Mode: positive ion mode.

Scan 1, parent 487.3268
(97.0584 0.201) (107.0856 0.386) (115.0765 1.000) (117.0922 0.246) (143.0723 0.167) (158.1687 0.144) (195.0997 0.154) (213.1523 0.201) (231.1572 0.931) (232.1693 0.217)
Fragments with one fitting formula: 117.0922 C6H13O2+, 115.0765 C6H11O2+, 107.0856 C8H11+. Eluted at 5.1 min.

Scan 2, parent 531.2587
(107.0484 0.250)[C7H7O+] (135.0801 1.000)[C9H11O+] (161.0952 0.295)[C11H13O+] (173.0955 0.818)[C12H13O+] (189.0916 0.288)[C12H13O2+] (191.1053 0.299)[C12H15O2+] (209.1187 0.793)[C12H17O3+] (219.1066 0.527) (220.1040 0.193) (489.0523 0.193)
Tentative composition C29H39O9+. Estimated probability 0.57. Eluted at 5.2 min.

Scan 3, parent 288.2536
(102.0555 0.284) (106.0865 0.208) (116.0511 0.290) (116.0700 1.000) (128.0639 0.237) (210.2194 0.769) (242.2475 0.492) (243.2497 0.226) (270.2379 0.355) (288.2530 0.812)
Likely formula C16H33NO3 ([M+H]+, ion C16H34NO3+). Eluted at 5.0 min.

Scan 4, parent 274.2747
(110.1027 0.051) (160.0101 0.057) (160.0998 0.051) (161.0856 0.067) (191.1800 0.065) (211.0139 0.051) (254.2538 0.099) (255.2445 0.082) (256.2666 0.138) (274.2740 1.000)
Tentative composition C16H36NO2+. This scan alone may not settle the call. Eluted at 5.1 min.

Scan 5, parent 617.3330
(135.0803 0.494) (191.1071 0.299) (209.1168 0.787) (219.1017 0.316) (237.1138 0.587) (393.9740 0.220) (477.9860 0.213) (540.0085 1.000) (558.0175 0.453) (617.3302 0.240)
Unknown. Eluted at 5.2 min.

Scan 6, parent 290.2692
(106.0872 0.033) (242.2477 1.000)[C15H32NO+ loss of CH4O2] (243.2552 0.159) (272.2599 0.063)[C16H34NO2+ loss of H2O] (288.2944 0.052) (290.2693 0.439)[C16H36NO3+ (precursor)]
Tentative composition C16H36NO3+. This scan alone may not settle the call. Estimated probability 0.83. Eluted at 5.0 min.

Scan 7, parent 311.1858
(140.0547 0.038) (153.0546 0.074)[C8H9O3+ loss of C9H18O2] (153.0936 0.032) (181.0495 0.095)[C9H9O4+ loss of C8H18O] (191.1070 0.113)[C12H15O2+ loss of C5H12O3] (209.1174 1.000)[C12H17O3+ loss of C5H10O2] (210.1202 0.071) (237.1110 0.280)[C13H17O4+ loss of C4H10O] (238.1138 0.035)
Likely formula C17H26O5 ([M+H]+, ion C17H27O5+). Estimated probability 0.87. Eluted at 5.0 min.

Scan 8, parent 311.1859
(108.0907 0.033) (111.0410 0.047) (125.1151 0.033) (153.0535 0.181)[C8H9O3+ loss of C9H18O2] (163.1129 0.036) (181.1212 0.064)[C11H17O2+ loss of C6H10O3] (191.1059 0.146)[C12H15O2+ loss of C5H12O3] (209.1187 1.000)[C12H17O3+ loss of C5H10O2] (210.1191 0.167) (237.1125 0.112)[C13H17O4+ loss of C4H10O]
Likely formula C17H26O5 ([M+H]+, ion C17H27O5+). Estimated probability 0.86. Eluted at 5.0 min.

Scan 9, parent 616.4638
(115.0821 0.093) (117.0920 1.000)[C6H13O2+] (135.0790 0.165) (173.0998 0.097) (175.1294 0.144) (209.1099 0.100) (259.0276 0.108) (270.9838 0.102) (539.9949 0.113) (558.0177 0.095)
Tentative composition C30H66NO11+. Estimated probability 0.54. Eluted at 5.2 min.
Ranked candidates for C30H62O11 [M+NH4]+: PPG (10), CC(O)COC(C)COC(C)COC(C)COC(C)COC(C)COC(C)COC(C)COC(C)COC(C)CO: 0.41 | none of these: 0.59

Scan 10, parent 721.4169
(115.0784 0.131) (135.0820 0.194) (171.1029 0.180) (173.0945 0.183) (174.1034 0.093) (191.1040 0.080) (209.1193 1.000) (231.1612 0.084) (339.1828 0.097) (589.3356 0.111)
Tentative composition C39H61O12+. This scan alone may not settle the call. Eluted at 5.2 min.

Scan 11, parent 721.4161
(115.0784 0.063) (135.0795 0.158)[C9H11O+] (173.0945 0.112) (191.1056 0.064)[C12H15O2+] (209.1158 1.000)[C12H17O3+] (210.1214 0.115) (231.1585 0.061)[C12H23O4+] (307.1871 0.035) (325.2025 0.083)[C18H29O5+] (703.3865 0.051)
Tentative composition C39H61O12+. This scan alone may not settle the call. Estimated probability 0.80. Eluted at 5.3 min.
Ranked candidates for C39H60O12 [M+H]+: CC(COCC1CO1)OCC(C)OCC(O)COc1ccc(C(C)(C)c2ccc(OCC(O)COCC(C)OCC(C)OCC3CO3)cc2)cc1: 0.15 | none of these: 0.85

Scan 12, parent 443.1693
(99.0938 0.086) (129.0669 0.099) (131.0345 1.000)[C5H7O4+] (135.0829 0.292) (147.0812 0.115)[C10H11O+] (173.0976 0.921)[C12H13O+] (174.0984 0.297) (183.0627 0.087) (219.1010 0.101)[C13H15O3+] (440.0361 0.093)
Tentative composition C24H27O8+. Estimated probability 0.54. Eluted at 5.4 min.

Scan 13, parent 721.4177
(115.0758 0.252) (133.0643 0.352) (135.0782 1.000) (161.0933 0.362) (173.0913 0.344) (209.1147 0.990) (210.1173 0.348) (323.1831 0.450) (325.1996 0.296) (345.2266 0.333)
Tentative composition C39H61O12+. This scan alone may not settle the call. Much of the strong signal is not assigned to this ion. Eluted at 5.3 min.

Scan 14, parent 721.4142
(115.0749 0.132)[C6H11O2+] (133.0638 0.085)[C9H9O+] (135.0816 0.223)[C9H11O+] (173.0966 0.164)[C12H13O+] (191.1055 0.062)[C12H15O2+] (209.1181 1.000)[C12H17O3+] (210.1203 0.138) (231.1616 0.149) (232.1697 0.057) (589.3324 0.057)
Tentative composition C39H61O12+. This scan alone may not settle the call. Estimated probability 0.74. Eluted at 5.2 min.
Ranked candidates for C39H60O12 [M+H]+: CC(COCC1CO1)OCC(C)OCC(O)COc1ccc(C(C)(C)c2ccc(OCC(O)COCC(C)OCC(C)OCC3CO3)cc2)cc1: 0.13 | none of these: 0.87

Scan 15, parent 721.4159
(115.0770 0.070) (135.0811 0.171)[C9H11O+] (173.1003 0.066) (187.0898 0.043) (191.1093 0.077) (209.1177 1.000)[C12H17O3+] (210.1215 0.152) (307.1923 0.078)[C18H27O4+] (325.2008 0.080)[C18H29O5+] (345.2276 0.039)
Tentative composition C39H61O12+. This scan alone may not settle the call. Estimated probability 0.79. Eluted at 5.3 min.
Ranked candidates for C39H60O12 [M+H]+: CC(COCC1CO1)OCC(C)OCC(O)COc1ccc(C(C)(C)c2ccc(OCC(O)COCC(C)OCC(C)OCC3CO3)cc2)cc1: 0.15 | none of these: 0.85

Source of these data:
Mass spectrometer: maXis
Run details: method: C18 reversed phase, ESI positive, maXis Q-TOF; run type: blank
Title: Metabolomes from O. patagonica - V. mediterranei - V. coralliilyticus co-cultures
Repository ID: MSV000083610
